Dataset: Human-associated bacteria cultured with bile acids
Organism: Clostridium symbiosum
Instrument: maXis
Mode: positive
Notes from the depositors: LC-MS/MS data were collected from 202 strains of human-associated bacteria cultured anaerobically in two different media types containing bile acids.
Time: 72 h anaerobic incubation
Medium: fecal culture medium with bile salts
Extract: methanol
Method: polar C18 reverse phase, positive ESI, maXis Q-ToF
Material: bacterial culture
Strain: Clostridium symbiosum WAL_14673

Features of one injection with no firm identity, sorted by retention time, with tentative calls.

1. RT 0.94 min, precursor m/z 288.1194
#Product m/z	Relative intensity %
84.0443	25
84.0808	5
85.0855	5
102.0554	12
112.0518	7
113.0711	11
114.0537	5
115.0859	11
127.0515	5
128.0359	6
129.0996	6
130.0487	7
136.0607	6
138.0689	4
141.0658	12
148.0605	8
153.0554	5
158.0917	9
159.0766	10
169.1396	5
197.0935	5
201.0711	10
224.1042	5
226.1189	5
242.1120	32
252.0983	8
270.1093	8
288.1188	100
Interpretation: Likely formula C11H17N3O6 ([M+H]+, ion C11H18N3O6+). (p = 0.72).
Peak formulas, by exact mass: 84.0443 = C4H6NO+ | 84.0808 = C5H10N+ | 102.0554 = C4H8NO2+ | 113.0711 = C5H9N2O+ | 115.0859 = C5H11N2O+ | 136.0607 = C4H10NO4+ | 141.0658 = C6H9N2O2+ | 148.0605 = C5H10NO4+ | 153.0554 = C8H9O3+ | 158.0917 = C6H12N3O2+ | 159.0766 = C6H11N2O3+ | 224.1042 = C10H14N3O3+ | 226.1189 = C10H16N3O3+ | 242.1120 = C10H16N3O4+ | 252.0983 = C11H14N3O4+ | 270.1093 = C11H16N3O5+ | 288.1188 = C11H18N3O6+ (precursor)
Candidates for C11H17N3O6 [M+H]+, with the chance of each: 2-[(2-oxopiperidin-3-yl)carbamoylamino]pentanedioic acid, O=C(O)CCC(NC(=O)NC1CCCNC1=O)C(=O)O: 32% | none of these: 68%

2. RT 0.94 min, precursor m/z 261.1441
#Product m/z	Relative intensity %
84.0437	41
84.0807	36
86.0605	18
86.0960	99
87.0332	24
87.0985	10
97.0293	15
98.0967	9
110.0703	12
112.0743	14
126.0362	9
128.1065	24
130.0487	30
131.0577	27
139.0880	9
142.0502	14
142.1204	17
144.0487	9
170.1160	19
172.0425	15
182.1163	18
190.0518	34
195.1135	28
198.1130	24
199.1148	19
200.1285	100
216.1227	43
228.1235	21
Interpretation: Likely formula C11H20N2O5 ([M+H]+, ion C11H21N2O5+). Class: Carboxylic acids and derivatives. (p = 0.73).
Peak formulas, by exact mass: 84.0437 = C4H6NO+ | 84.0807 = C5H10N+ | 86.0605 = C4H8NO+ | 86.0960 = C5H12N+ | 97.0293 = C5H5O2+ | 98.0967 = C6H12N+ | 128.1065 = C7H14NO+ | 142.0502 = C6H8NO3+ | 195.1135 = C10H15N2O2+ | 198.1130 = C10H16NO3+ | 200.1285 = C10H18NO3+ | 216.1227 = C10H18NO4+

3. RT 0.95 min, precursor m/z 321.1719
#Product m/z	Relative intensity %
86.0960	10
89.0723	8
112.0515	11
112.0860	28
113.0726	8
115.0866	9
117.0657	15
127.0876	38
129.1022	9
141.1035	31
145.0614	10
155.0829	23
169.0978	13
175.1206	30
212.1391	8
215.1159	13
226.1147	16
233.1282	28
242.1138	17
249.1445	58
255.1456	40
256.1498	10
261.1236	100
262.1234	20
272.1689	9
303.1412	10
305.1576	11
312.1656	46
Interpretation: Fragments with one fitting formula: 117.0657 C4H9N2O2+, 115.0866 C5H11N2O+, 112.0860 C5H10N3+, 86.0960 C5H12N+.

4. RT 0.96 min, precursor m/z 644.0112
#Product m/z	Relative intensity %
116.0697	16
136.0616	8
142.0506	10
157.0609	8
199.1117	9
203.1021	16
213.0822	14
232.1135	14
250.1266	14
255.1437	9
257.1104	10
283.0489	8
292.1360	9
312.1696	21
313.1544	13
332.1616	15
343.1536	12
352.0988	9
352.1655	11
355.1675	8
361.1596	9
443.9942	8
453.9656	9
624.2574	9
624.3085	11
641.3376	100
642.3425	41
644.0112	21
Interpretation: Fragments with one fitting formula: 157.0609 C6H9N2O3+, 142.0506 C6H8NO3+, 116.0697 C5H10NO2+.

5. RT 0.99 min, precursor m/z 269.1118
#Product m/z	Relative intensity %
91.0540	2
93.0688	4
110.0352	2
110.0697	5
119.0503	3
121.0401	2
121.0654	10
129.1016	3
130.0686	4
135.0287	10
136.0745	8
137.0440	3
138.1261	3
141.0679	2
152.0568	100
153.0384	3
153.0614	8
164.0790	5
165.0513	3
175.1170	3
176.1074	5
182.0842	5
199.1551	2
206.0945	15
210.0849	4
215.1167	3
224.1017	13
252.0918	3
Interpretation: Tentative composition C12H17N2O5+. A better scan would help confirm this.

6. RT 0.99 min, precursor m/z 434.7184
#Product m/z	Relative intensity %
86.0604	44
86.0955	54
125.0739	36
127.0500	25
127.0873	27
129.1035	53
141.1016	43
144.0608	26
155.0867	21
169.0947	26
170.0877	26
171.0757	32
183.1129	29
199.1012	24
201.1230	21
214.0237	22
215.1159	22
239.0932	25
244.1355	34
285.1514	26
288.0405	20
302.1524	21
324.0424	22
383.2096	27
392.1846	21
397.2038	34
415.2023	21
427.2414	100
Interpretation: Fragments with one fitting formula: 171.0757 C7H11N2O3+, 127.0873 C6H11N2O+, 127.0500 C5H7N2O2+, 86.0955 C5H12N+, 86.0604 C4H8NO+. Commonly read as 86.0955 (leucine or isoleucine immonium), though other structures fit.

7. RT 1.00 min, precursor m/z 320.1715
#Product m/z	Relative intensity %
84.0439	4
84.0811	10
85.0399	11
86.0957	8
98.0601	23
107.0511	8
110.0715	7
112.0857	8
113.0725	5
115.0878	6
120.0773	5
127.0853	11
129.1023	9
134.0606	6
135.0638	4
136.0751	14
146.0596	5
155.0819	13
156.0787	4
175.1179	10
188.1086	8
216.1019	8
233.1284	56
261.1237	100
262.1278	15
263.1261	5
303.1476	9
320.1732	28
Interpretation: Tentatively N=C(N)NCCCC1NC(=O)C(Cc2ccc(O)cc2)NC1=O or a related isomer (C15H21N5O3, [M+H]+). (p = 0.61).
Peak formulas, by exact mass: 84.0439 = C4H6NO+ | 84.0811 = C5H10N+ | 85.0399 = C3H5N2O+ | 86.0957 = C5H12N+ | 98.0601 = C5H8NO+ | 110.0715 = C5H8N3+ | 120.0773 = C3H10N3O2+ | 129.1023 = C6H13N2O+ | 134.0606 = C8H8NO+ | 136.0751 = C8H10NO+ | 146.0596 = C9H8NO+ | 155.0819 = C7H11N2O2+ | 175.1179 = C6H15N4O2+ | 216.1019 = C13H14NO2+ | 233.1284 = C13H17N2O2+ | 261.1237 = C14H17N2O3+ | 320.1732 = C15H22N5O3+ (precursor)
Candidates for C15H21N5O3 [M+H]+, with the chance of each: N=C(N)NCCCC1NC(=O)C(Cc2ccc(O)cc2)NC1=O: 61% | none of these: 39%

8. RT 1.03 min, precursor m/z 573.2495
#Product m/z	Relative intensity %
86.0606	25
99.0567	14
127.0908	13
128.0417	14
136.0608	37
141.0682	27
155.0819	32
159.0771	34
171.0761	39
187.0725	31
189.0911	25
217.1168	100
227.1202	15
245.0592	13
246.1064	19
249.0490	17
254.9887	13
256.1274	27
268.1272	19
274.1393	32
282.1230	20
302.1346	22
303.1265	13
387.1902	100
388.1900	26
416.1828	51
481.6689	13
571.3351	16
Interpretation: Likely formula C23H36N6O11 ([M+H]+, ion C23H37N6O11+). Class: Carboxylic acids and derivatives. A better scan would help confirm this. (p = 0.86).
Peak formulas, by exact mass: 86.0606 = C4H8NO+ | 155.0819 = C7H11N2O2+ | 159.0771 = C6H11N2O3+ | 171.0761 = C7H11N2O3+ | 187.0725 = C8H7N6+ | 189.0911 = C12H13O2+ | 245.0592 = C17H9O2+ | 246.1064 = C7H14N6O4+• | 274.1393 = C11H20N3O5+ | 282.1230 = C16H16N3O2+ | 302.1346 = C12H20N3O6+ | 303.1265 = C6H19N6O8+ | 387.1902 = C21H27N2O5+ | 416.1828 = C21H26N3O6+
Candidates for C23H36N6O11 [M+H]+, with the chance of each: CC(O)C(NC(=O)C1CCCN1C(=O)CNC(=O)C1CC(O)CN1C(=O)C(CCC(=O)O)NC(=O)CN)C(=O)O (in silico): 13% | none of these: 87%
